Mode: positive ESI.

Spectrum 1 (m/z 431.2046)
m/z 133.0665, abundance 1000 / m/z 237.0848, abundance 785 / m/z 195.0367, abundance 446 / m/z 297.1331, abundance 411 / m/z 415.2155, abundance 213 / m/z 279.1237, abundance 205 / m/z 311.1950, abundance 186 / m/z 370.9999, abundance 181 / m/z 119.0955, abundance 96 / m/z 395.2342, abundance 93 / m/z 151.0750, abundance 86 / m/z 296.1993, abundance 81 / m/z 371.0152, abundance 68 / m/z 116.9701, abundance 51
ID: Composition C24H31O7+; not identified further. A better scan would help confirm this. Much of the strong signal is not assigned to this ion. Retention 0.6 min.

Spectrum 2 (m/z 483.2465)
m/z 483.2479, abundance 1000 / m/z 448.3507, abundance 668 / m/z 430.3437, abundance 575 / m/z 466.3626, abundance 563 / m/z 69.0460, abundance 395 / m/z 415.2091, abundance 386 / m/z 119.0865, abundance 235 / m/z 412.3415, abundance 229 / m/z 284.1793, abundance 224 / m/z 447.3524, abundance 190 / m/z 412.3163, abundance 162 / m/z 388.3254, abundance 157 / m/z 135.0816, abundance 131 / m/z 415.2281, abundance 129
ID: Small ions: 135.0816 C9H11O+, 119.0865 C9H11+. No formula scored well. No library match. Retention 0.8 min.

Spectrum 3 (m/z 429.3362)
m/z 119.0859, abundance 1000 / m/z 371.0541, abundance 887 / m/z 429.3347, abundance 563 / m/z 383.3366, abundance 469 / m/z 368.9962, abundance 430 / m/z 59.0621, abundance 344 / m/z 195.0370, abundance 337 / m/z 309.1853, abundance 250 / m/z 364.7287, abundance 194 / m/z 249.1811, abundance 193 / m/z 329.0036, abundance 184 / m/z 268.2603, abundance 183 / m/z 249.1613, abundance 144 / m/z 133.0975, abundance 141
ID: Composition C28H45O3+; not identified further. Retention 1.1 min.

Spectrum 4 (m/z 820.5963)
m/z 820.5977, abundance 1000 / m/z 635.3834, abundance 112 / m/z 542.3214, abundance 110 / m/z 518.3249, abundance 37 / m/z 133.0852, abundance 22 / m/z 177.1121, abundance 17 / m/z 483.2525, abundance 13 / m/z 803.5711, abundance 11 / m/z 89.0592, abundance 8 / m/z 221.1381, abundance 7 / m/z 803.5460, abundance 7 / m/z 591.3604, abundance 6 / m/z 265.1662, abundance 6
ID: Neutral losses: NH3 to 803.5711. Small ions: 89.0592 C4H9O2+. No formula scored well. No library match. Retention 1.5 min.

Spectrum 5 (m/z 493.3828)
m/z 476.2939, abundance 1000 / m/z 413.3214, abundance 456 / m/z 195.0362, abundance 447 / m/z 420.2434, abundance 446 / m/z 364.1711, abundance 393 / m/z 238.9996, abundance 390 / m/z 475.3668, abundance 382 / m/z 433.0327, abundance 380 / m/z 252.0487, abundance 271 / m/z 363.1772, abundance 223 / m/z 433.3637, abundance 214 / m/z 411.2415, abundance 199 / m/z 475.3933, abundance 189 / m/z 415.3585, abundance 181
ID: Neutral losses: C2H4O2 to 433.3637. No formula scored well. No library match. Retention 1.5 min.

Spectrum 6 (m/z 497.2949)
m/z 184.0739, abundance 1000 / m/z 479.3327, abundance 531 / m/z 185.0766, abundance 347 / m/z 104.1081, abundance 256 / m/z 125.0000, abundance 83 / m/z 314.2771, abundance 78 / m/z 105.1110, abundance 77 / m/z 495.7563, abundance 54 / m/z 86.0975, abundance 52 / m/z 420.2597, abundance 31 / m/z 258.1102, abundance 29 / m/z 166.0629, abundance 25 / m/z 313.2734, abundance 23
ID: Ion formula probably C22H46N2O8P+. Retention 1.7 min.
Annotated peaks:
  86.0975 C5H12N+
  104.1081 C5H14NO+
  125.0000 C2H6O4P+
  184.0739 C5H15NO4P+

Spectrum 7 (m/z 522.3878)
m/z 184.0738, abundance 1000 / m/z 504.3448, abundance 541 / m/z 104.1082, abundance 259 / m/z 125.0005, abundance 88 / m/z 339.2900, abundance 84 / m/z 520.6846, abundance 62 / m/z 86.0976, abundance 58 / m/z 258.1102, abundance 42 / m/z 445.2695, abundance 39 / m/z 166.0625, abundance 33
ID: A weak lead: LPC O-19:1, C27H56NO6P, [M+H]+. Retention 1.8 min.
Annotated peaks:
  86.0976 C5H12N+
  104.1082 C5H14NO+
  125.0005 C2H6O4P+
  184.0738 C5H15NO4P+
  258.1102 C8H21NO6P+
  339.2900 C21H39O3+

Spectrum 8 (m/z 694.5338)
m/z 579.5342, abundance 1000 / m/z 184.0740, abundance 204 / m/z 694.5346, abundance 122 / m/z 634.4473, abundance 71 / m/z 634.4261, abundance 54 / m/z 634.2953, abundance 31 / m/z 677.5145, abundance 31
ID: Ion formula probably C37H77NO8P+. Retention 2.2 min.

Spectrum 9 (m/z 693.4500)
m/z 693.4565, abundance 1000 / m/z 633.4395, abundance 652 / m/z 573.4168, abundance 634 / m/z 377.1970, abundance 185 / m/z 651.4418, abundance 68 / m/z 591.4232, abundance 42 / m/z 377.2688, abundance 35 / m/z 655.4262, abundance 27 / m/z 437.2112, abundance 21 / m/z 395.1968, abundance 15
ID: Ion formula probably C34H70KO11+. Another ion of the same compound would help confirm this. Retention 2.3 min.

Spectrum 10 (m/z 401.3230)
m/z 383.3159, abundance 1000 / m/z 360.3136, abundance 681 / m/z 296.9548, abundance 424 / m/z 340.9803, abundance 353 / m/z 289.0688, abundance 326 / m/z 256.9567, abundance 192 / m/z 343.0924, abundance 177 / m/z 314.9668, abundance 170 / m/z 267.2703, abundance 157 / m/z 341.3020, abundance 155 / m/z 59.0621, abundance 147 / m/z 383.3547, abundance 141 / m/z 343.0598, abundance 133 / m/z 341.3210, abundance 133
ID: Ion formula probably C23H45O5+. A better scan would help confirm this. Retention 4.2 min.

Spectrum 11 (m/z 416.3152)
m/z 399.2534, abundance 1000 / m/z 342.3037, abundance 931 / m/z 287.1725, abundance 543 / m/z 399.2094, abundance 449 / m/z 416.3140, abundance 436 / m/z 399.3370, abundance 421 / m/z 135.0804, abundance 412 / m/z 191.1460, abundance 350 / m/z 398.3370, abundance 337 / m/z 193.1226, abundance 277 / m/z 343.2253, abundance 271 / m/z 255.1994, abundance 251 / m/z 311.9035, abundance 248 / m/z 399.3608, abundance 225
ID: Ion formula probably C26H42NO3+. Retention 4.5 min.

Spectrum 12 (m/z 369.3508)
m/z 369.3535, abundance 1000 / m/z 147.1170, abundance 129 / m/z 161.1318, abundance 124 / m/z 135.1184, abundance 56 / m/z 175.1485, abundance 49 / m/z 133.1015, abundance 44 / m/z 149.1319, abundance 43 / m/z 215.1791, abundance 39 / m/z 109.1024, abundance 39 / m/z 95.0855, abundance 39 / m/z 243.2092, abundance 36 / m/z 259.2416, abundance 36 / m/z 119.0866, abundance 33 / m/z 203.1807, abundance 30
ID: Tentatively Cholesterol, CC(C)CCCC(C)C1CCC2C3CC=C4CC(O)CCC4(C)C3CCC12C (C27H46O, [M+H-H2O]+). Retention 6.1 min.
Annotated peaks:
  95.0855 C7H11+
  119.0866 C9H11+
  133.1015 C10H13+
  147.1170 C11H15+
  149.1319 C11H17+
  161.1318 C12H17+
  175.1485 C13H19+
  203.1807 C15H23+
  215.1791 C16H23+
  259.2416 C19H31+
  369.3535 C27H45+ precursor
Possible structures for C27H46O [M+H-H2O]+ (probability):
  Cholesterol, CC(C)CCCC(C)C1CCC2C3CC=C4CC(O)CCC4(C)C3CCC12C 61%
  something else 39%

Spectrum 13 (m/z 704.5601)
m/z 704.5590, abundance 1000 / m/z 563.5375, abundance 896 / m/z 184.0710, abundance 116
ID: Composition C39H79NO7P+; not identified further. Likely class: Glycerophospholipids. A better scan would help confirm this. Retention 7.3 min.
Annotated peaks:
  563.5375 C37H71O3+
  704.5590 C39H79NO7P+ precursor

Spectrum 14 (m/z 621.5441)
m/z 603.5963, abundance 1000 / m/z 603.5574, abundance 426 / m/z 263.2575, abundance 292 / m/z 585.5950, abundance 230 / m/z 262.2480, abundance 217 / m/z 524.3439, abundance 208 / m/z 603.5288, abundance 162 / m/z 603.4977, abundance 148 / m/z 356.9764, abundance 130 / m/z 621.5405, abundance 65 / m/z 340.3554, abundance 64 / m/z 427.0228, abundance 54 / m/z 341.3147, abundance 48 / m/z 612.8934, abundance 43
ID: Ion formula probably C39H73O5+. A better scan would help confirm this. Much of the strong signal is not assigned to this ion. Retention 8.3 min.

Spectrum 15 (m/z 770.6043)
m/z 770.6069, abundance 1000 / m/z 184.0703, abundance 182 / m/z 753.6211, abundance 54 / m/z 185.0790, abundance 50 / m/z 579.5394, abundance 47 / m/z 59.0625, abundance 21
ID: Ion formula probably C44H85NO7P+. Retention 8.3 min.

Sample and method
Organism: Homo sapiens
Clinical group: bipolar disorder (type I)
Material: fasted plasma
Method: positive mode QTOF
Project: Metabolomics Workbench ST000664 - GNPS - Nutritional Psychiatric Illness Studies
